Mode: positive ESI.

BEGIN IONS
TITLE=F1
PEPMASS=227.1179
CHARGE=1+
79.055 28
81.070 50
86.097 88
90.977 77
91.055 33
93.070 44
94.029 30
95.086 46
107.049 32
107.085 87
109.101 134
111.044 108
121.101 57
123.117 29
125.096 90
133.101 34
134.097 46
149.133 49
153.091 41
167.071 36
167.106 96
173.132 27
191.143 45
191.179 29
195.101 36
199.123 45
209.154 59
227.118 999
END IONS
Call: Mass differences fit CO to 199.123. Low-mass fragments fit 149.133 C11H17+, 134.097 C9H12N+, 133.101 C10H13+, 125.096 C8H13O+, 123.117 C9H15+, 121.101 C9H13+, 109.101 C8H13+, 107.085 C8H11+, 107.049 C7H7O+, 95.086 C7H11+, 94.029 C5H4NO+, 93.070 C7H9+, 91.055 C7H7+, 86.097 C5H12N+, 81.070 C6H9+, 79.055 C6H7+. Often a marker: 91.055 (benzyl or tropylium), 86.097 (leucine or isoleucine immonium); isomers are possible. Retention 3.4 min.

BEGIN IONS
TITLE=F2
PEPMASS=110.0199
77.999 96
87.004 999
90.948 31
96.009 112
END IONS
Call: Reads as magnesium adduct ion (MgC2H4N3O+). Retention 3.5 min.

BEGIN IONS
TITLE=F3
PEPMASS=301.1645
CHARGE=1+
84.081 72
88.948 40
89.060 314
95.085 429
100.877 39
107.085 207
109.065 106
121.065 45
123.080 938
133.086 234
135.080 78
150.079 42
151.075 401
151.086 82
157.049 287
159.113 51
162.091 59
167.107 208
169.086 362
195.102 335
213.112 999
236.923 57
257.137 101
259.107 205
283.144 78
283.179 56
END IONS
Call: Candidate ion formulas, none certain: C15H25O6+ (82% of fragment height). The first would be C15H24O6 as [M+H]+. Assuming C15H25O6+: fragment formulas: 257.137 C13H21O5+, 213.112 C11H17O4+, 195.102 C11H15O3+, 169.086 C9H13O3+, 167.107 C10H15O2+, 157.049 C7H9O4+, 151.075 C9H11O2+, 135.080 C9H11O+, 133.086 C6H13O3+, 123.080 C8H11O+, 121.065 C8H9O+, 109.065 C7H9O+, 107.085 C8H11+, 95.085 C7H11+, 89.060 C4H9O2+. Retention 3.6 min.

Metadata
Species: Homo sapiens
Instrument: Q Exactive
Extract: methanol-water (1:1)
Material: tooth powder
Method: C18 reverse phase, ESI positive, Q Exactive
Clinical group: no disease reported
Data set: phase2 1000 teeth
Tags: Teeth, Stains
